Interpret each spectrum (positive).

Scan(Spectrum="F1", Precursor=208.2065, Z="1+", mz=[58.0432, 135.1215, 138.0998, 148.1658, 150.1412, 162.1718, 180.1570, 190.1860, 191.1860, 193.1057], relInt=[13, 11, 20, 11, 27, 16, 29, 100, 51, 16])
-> Tentative composition C14H26N+. Some main peaks are unassigned, so the spectrum may be mixed. Elutes at 14.7 min.

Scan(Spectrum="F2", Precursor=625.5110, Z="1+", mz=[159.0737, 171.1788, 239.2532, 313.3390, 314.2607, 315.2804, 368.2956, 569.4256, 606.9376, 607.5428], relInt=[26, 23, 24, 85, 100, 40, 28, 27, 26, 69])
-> Tentative composition C41H67O4+. What was isolated is the M+2 isotope of that ion. Elutes at 14.8 min.

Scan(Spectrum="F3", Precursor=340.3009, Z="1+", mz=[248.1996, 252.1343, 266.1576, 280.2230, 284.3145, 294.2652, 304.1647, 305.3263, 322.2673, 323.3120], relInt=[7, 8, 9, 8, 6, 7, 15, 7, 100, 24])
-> Composition C24H38N+; not identified further. This scan alone may not settle the call. Elutes at 14.8 min.
Annotated peaks: 322.2673 C24H34+•

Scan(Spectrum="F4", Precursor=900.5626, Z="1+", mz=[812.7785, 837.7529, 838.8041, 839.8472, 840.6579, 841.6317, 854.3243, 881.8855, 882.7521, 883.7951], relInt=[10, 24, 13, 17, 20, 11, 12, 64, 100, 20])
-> Composition C47H83NO13P+; not identified further. This ion alone may not settle the call. Some main peaks are unassigned, so the spectrum may be mixed. Elutes at 14.8 min.

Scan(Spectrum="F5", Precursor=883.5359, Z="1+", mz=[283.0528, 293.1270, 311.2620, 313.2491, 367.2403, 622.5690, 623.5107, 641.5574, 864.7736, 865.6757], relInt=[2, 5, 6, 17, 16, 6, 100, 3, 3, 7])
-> Tentatively the lipid PI 38:6 (C47H79O13P, [M+H]+). This scan alone may not settle the call. Elutes at 14.8 min.
Annotated peaks: 367.2403 C21H36O3P+ | 623.5107 C34H71O9+

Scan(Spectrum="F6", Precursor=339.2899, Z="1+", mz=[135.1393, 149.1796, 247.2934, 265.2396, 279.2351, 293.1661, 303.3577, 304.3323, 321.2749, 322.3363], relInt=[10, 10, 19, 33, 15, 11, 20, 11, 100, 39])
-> Composition C21H39O3+; not identified further. This scan alone may not settle the call. Some main peaks are unassigned, so the spectrum may be mixed. Elutes at 14.8 min.

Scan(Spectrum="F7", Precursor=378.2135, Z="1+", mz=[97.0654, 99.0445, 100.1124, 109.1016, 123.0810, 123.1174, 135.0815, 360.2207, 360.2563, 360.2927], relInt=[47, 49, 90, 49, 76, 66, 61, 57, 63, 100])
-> Fragments with one fitting formula: 135.0815 C9H11O+, 123.1174 C9H15+, 123.0810 C8H11O+, 109.1016 C8H13+, 100.1124 C6H14N+, 99.0445 C5H7O2+, 97.0654 C6H9O+. Elutes at 14.9 min.

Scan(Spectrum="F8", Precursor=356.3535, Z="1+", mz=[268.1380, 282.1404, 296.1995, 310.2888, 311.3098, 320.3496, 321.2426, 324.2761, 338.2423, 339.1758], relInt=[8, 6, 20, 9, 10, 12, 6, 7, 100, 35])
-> Tentative composition C22H46NO2+. Some main peaks are unassigned, so the spectrum may be mixed. Elutes at 14.9 min.

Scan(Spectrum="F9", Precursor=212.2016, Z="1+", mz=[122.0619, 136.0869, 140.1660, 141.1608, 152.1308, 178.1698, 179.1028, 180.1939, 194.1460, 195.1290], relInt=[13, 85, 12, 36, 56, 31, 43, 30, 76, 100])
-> Tentative composition C13H26NO+. Some main peaks are unassigned, so the spectrum may be mixed. Elutes at 14.9 min.

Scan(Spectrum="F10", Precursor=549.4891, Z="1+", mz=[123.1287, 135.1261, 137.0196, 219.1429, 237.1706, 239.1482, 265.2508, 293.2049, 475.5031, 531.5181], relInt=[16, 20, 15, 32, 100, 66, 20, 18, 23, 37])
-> Composition C35H65O4+; not identified further. This scan alone may not settle the call. Some main peaks are unassigned, so the spectrum may be mixed. Elutes at 14.9 min.

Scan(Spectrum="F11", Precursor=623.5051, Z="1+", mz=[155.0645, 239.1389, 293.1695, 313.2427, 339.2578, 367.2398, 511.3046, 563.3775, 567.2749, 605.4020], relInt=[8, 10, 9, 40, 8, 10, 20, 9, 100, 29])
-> Composition C41H67O4+; not identified further. This scan alone may not settle the call. Some main peaks are unassigned, so the spectrum may be mixed. Elutes at 14.9 min.

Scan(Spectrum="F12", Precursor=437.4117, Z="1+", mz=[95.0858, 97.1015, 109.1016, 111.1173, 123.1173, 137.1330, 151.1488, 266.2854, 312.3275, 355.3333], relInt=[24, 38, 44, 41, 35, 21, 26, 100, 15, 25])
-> Tentative composition C27H53N2O2+. Elutes at 15.0 min.
Annotated peaks: 95.0858 C7H11+ | 97.1015 C7H13+ | 109.1016 C8H13+ | 111.1173 C8H15+ | 123.1173 C9H15+ | 137.1330 C10H17+ | 151.1488 C11H19+ | 266.2854 C18H36N+ | 312.3275 C20H42NO+ | 355.3333 C21H43N2O2+

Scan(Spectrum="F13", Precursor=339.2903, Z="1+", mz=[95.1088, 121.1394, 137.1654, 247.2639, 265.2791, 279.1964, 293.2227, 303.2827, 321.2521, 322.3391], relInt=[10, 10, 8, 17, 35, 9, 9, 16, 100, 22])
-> Composition C21H39O3+; not identified further. This scan alone may not settle the call. Some main peaks are unassigned, so the spectrum may be mixed. Elutes at 15.0 min.

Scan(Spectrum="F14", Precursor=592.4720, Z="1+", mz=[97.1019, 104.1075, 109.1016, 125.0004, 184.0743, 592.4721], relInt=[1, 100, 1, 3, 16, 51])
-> C32H67NO6P+; most likely C32H66NO6P as [M+H]+. No structure assigned. Elutes at 15.0 min.
Annotated peaks: 104.1075 C5H14NO+ | 184.0743 C5H15NO4P+ | 592.4721 C32H67NO6P+ (precursor)

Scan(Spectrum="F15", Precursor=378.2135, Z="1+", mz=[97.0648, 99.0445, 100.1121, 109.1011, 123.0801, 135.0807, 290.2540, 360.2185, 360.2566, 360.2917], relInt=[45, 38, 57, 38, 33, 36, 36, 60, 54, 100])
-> Fragments with one fitting formula: 109.1011 C8H13+, 100.1121 C6H14N+, 99.0445 C5H7O2+. Elutes at 15.0 min.

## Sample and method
Sample origin: Homo sapiens
Instrument: LTQ Orbitrap Velos
Preparation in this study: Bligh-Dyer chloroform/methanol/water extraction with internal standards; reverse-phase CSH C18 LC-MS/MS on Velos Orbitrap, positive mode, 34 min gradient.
Treatment: SARS-CoV-2 infection (USA-WA1/2020)
Strain: HEK293T-ACE2
Time: 24 h
Material: cells
Title: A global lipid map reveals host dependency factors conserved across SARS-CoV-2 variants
